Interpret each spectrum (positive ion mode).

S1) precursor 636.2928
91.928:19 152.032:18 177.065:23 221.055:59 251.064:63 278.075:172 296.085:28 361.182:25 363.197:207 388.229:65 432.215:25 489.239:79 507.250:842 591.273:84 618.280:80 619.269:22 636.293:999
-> Likely formula C29H47N3O9S ([M+Na]+, ion C29H47N3NaO9S+). Class: Carboxylic acids and derivatives. A better scan would help confirm this. It comes off at 4.3 min.
Annotated peaks: 636.293 precursor; 591.273 C28H44N2NaO8S+; 507.250 C24H40N2NaO6S+; 489.239 C24H38N2NaO5S+; 363.197 C19H32NaO3S+

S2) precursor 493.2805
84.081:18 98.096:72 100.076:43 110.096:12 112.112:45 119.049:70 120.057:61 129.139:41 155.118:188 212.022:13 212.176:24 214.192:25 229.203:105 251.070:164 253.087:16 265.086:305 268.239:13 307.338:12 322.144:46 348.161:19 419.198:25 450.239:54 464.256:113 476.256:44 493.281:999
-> Tentatively O=C1C2c3cc(ccc3OC2c2ccc(O)cc2)C2CC(O)=NCCCN1CCCCNCCCN2 or a related isomer (C28H36N4O4, [M+H]+). It comes off at 3.9 min.
Chance of each structure for C28H36N4O4 [M+H]+: O=C1C2c3cc(ccc3OC2c2ccc(O)cc2)C2CC(O)=NCCCN1CCCCNCCCN2, p=35%; O=C1CC2NCCCNCCCCN(CCCN1)C(=O)C=Cc1ccc(O)c(c1)Oc1ccc2cc1, p=12%; O=C1CC2NCCCNCCCCN(CCCN1)C(=O)C1c3c(cccc32)OC1c1ccc(O)cc1, p=11%; O=C1CC2NCCCCNCCCN(CCCN1)C(=O)C1c3cc2ccc3OC1c1ccc(O)cc1, p=6%; something else, p=36%
Annotated peaks: 493.281 precursor; 476.256 C28H34N3O4+; 464.256 C27H34N3O4+; 450.239 C26H32N3O4+; 322.144 C20H20NO3+; 268.239 C15H30N3O+; 265.086 C17H13O3+; 251.070 C16H11O3+; 229.203 C11H25N4O+; 214.192 C11H24N3O+; 212.176 C11H22N3O+; 155.118 C8H15N2O+; 129.139 C7H17N2+; 120.057 C8H8O+•; 119.049 C8H7O+; 112.112 C7H14N+; 100.076 C5H10NO+; 98.096 C6H12N+; 84.081 C5H10N+

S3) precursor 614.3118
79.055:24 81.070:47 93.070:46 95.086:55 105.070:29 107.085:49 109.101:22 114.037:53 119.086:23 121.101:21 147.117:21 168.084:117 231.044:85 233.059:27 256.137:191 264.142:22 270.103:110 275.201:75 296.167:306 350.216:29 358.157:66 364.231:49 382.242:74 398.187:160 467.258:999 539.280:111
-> Tentative composition C29H48N3O9S+. This ion alone may not settle the call. It comes off at 4.3 min.
Annotated peaks: 539.280 C27H43N2O7S+; 467.258 C24H39N2O5S+; 398.187 C19H30N2O5S+•; 364.231 C21H34NO2S+; 296.167 C16H26NO2S+; 275.201 C18H27O2+; 270.103 C18H12N3+; 256.137 C13H22NO2S+; 168.084 C9H14NS+; 114.037 C5H8NS+; 107.085 C8H11+; 95.086 C7H11+; 93.070 C7H9+; 81.070 C6H9+

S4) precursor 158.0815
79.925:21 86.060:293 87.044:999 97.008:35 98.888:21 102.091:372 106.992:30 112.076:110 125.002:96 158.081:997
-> Tentative composition C7H12NO3+. It comes off at 4.2 min.
Annotated peaks: 158.081 precursor; 112.076 C6H10NO+; 102.091 C5H12NO+; 87.044 C4H7O2+; 86.060 C4H8NO+

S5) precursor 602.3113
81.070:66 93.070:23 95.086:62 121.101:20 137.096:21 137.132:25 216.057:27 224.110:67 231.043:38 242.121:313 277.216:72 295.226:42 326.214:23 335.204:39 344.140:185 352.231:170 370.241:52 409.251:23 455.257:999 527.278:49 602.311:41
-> Tentative composition C28H48N3O9S+. A better scan would help confirm this. It comes off at 4.1 min.
Annotated peaks: 602.311 precursor; 527.278 C26H43N2O7S+; 455.257 C23H39N2O5S+; 370.241 C20H36NO3S+; 352.231 C20H34NO2S+; 344.140 C15H24N2O5S+•; 295.226 C18H31O3+; 277.216 C18H29O2+; 242.121 C12H20NO2S+; 224.110 C12H18NOS+; 95.086 C7H11+; 81.070 C6H9+

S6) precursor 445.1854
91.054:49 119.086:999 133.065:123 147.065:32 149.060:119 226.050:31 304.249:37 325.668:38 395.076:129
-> Tentative composition C24H29O8+. It comes off at 4.0 min.
Annotated peaks: 149.060 C9H9O2+; 133.065 C9H9O+; 119.086 C9H11+; 91.054 C7H7+

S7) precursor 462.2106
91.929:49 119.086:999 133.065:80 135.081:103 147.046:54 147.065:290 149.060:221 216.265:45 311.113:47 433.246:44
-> Tentative composition C24H32NO8+. A better scan would help confirm this. It comes off at 4.0 min.
Annotated peaks: 311.113 C15H19O7+; 149.060 C9H9O2+; 147.065 C6H11O4+; 135.081 C9H11O+; 133.065 C9H9O+; 119.086 C9H11+

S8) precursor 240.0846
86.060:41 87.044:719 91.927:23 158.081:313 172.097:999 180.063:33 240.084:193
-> Likely formula C9H15NO5 ([M+Na]+, ion C9H15NNaO5+). Class: Carboxylic acids and derivatives. This ion alone may not settle the call. It comes off at 4.2 min.
Annotated peaks: 240.084 precursor; 172.097 C8H14NO3+; 158.081 C7H12NO3+; 87.044 C4H7O2+; 86.060 C4H8NO+

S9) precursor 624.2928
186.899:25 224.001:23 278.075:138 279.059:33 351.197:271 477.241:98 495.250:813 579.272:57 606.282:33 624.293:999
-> Tentative composition C28H47N3NaO9S+. Class: Carboxylic acids and derivatives. It comes off at 4.0 min.
Annotated peaks: 624.293 precursor; 606.282 C28H45N3NaO8S+; 579.272 C27H44N2NaO8S+; 495.250 C23H40N2NaO6S+; 351.197 C18H32NaO3S+

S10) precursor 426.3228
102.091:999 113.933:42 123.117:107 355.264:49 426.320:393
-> Likely formula C24H43NO5 ([M+H]+, ion C24H44NO5+). It comes off at 4.3 min.
Annotated peaks: 426.320 precursor; 355.264 C24H35O2+; 123.117 C9H15+; 102.091 C5H12NO+

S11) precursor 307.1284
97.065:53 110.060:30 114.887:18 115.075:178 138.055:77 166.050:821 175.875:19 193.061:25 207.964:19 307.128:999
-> Ranked ion formulas (unconfirmed): C15H19N2O5+ (80% of fragment height). Top candidate: [M+H]+ of C15H18N2O5. Under C15H19N2O5+: peaks explained: 166.050 C8H8NO3+, 138.055 C7H8NO2+, 115.075 C6H11O2+, 97.065 C6H9O+. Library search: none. It comes off at 4.0 min.

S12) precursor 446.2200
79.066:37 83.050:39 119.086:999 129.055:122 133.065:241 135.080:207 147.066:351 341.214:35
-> Ranked ion formulas (unconfirmed): C21H36NO7S+ (94% of fragment height). Under C21H36NO7S+: fragments: 147.066 C6H11O4+, 135.080 C9H11O+, 133.065 C9H9O+, 129.055 C6H9O3+, 119.086 C9H11+. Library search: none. It comes off at 4.4 min.

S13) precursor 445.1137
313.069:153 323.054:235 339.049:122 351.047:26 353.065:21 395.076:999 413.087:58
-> Tentative composition C22H21O10+. It comes off at 4.0 min.
Annotated peaks: 413.087 C21H17O9+; 395.076 C21H15O8+; 339.049 C18H11O7+; 323.054 C18H11O6+

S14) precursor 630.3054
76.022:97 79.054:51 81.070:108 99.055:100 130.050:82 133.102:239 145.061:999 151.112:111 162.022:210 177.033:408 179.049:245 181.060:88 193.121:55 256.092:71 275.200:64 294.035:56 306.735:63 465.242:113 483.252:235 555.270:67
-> Tentative composition C29H48N3O10S+. A better scan would help confirm this. It comes off at 4.1 min.
Annotated peaks: 483.252 C24H39N2O6S+; 465.242 C24H37N2O5S+; 275.200 C18H27O2+; 256.092 C10H14N3O5+; 181.060 C8H9N2O3+; 162.022 C5H8NO3S+; 151.112 C10H15O+; 145.061 C5H9N2O3+; 133.102 C10H13+; 130.050 C5H8NO3+; 99.055 C4H7N2O+; 81.070 C6H9+; 79.054 C6H7+; 76.022 C2H6NS+

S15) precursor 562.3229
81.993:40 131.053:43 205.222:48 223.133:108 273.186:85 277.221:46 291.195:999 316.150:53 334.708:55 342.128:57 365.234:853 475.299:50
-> Tentative composition C27H48NO11+. A better scan would help confirm this. It comes off at 4.2 min.
Annotated peaks: 365.234 C21H33O5+; 291.195 C18H27O3+; 273.186 C18H25O2+; 223.133 C13H19O3+

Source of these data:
Organism or sample type: Zea mays, Bacillus subtilis
Mass spectrometer: Q-Exactive
Study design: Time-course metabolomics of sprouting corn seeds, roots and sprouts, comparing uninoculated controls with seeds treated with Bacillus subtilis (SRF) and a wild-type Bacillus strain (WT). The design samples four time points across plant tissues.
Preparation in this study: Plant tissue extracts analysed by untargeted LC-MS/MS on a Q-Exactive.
Material: sprout
Time: time point T2
Dataset: Corn Time Laps II
